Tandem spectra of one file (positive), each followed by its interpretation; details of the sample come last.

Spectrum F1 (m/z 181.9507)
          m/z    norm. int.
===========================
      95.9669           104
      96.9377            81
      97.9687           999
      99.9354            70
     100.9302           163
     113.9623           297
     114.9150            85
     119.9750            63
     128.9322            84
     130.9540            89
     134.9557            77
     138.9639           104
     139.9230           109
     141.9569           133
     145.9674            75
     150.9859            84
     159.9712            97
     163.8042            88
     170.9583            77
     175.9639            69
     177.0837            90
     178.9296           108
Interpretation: Reads as inorganic or metal-containing ion. A better scan would help confirm this. Estimated probability 0.78. Observed at 8.9 min.

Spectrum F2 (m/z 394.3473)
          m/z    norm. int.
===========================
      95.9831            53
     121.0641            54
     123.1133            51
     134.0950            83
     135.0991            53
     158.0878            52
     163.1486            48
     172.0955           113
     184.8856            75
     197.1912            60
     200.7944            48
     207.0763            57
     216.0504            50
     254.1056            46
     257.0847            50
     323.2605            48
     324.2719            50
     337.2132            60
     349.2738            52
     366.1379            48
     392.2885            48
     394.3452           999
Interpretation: Ion formula probably C28H44N+. A better scan would help confirm this. Observed at 10.9 min.

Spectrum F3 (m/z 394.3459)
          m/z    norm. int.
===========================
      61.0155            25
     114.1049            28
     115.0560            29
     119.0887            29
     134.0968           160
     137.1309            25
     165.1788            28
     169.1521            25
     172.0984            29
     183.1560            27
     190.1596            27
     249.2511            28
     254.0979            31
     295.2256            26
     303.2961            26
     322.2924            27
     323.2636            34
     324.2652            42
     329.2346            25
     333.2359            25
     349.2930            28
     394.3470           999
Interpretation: [M+H]+ of C28H43N, probably DODPA, CC(C)(C)CC(C)(C)c1ccc(Nc2ccc(C(C)(C)CC(C)(C)C)cc2)cc1. Observed at 18.9 min.

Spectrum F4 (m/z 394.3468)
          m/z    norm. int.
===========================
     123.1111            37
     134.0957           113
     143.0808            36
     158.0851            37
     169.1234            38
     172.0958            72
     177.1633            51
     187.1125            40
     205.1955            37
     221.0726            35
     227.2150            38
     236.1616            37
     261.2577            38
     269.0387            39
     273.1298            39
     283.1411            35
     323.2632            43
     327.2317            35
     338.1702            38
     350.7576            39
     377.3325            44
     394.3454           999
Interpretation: Ion formula probably C28H44N+. A better scan would help confirm this. Observed at 14.9 min.

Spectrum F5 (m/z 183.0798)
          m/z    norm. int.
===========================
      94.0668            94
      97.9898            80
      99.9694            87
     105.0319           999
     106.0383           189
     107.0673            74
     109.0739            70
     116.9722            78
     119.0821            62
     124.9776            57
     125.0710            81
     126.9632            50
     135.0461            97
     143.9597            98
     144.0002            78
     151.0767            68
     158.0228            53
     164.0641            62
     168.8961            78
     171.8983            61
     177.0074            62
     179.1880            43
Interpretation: Tentatively Benzophenone, O=C(c1ccccc1)c1ccccc1 (C13H10O, [M+H]+). A better scan would help confirm this. Estimated probability 0.70. Observed at 18.2 min.
Peak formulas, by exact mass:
  105.0319 = C7H5O+ (C6H6 lost)
Structure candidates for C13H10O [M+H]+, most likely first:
  Benzophenone, O=C(c1ccccc1)c1ccccc1 (70%)
  1-phenylhepta-3,5-diyn-1-one, CC#CC#CCC(=O)c1ccccc1 (6%)
  2-cyclopenta-2,4-dien-1-ylidene-1-phenylethanone, O=C(C=C1C=CC=C1)c1ccccc1 (4%)
  C=C1C=CC=C1C(=O)c1ccccc1 (in silico) (3%)
  other (17%)

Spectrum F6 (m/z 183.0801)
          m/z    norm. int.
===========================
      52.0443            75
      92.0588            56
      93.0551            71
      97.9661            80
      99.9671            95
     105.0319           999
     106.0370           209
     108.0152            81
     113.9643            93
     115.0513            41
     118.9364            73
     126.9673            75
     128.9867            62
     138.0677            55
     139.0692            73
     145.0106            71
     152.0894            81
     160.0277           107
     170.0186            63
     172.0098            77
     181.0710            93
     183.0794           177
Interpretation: Tentatively Benzophenone, O=C(c1ccccc1)c1ccccc1 (C13H10O, [M+H]+). A better scan would help confirm this. Estimated probability 0.70. Observed at 10.2 min.
Peak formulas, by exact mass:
  105.0319 = C7H5O+ (C6H6 lost)
  183.0794 = C13H11O+ precursor
Structure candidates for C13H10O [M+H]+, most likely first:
  Benzophenone, O=C(c1ccccc1)c1ccccc1 (70%)
  1-phenylhepta-3,5-diyn-1-one, CC#CC#CCC(=O)c1ccccc1 (6%)
  2-cyclopenta-2,4-dien-1-ylidene-1-phenylethanone, O=C(C=C1C=CC=C1)c1ccccc1 (4%)
  C=C1C=CC=C1C(=O)c1ccccc1 (in silico) (3%)
  other (17%)

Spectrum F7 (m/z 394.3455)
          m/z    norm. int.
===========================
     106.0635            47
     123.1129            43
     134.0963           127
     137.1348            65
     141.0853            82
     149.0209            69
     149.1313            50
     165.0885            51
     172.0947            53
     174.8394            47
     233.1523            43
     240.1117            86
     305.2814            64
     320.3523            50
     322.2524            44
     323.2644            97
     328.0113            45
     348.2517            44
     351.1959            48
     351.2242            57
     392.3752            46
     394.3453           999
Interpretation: Ion formula probably C28H44N+. A better scan would help confirm this. Observed at 2.9 min.

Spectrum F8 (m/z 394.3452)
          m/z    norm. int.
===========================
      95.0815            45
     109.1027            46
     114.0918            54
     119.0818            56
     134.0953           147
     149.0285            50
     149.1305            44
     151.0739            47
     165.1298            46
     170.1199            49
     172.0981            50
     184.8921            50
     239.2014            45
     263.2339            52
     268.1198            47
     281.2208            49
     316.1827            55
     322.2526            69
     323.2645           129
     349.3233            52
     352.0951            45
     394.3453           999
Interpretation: Ion formula probably C28H44N+. A better scan would help confirm this. Observed at 6.9 min.

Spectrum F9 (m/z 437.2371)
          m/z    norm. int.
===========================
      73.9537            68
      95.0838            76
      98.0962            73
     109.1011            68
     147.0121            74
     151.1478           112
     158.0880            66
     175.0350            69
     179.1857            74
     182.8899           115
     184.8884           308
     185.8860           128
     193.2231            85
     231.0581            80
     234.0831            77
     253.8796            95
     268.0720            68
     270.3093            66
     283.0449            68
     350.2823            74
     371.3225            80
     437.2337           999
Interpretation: Low-mass fragments fit 98.0962 C6H12N+. Observed at 19.1 min.

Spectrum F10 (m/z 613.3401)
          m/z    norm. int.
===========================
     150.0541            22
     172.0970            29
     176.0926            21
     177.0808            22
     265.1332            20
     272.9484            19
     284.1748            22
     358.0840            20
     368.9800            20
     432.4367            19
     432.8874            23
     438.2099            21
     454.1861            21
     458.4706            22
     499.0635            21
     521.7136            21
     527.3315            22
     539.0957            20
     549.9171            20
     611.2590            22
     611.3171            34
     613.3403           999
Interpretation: Ion formula probably C26H54NaO14+. Another ion of the same compound would help confirm this. Observed at 1.5 min.

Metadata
MS platform: maXis
Run type: blank
Study: Cave Bacteria Metabolic Profiling
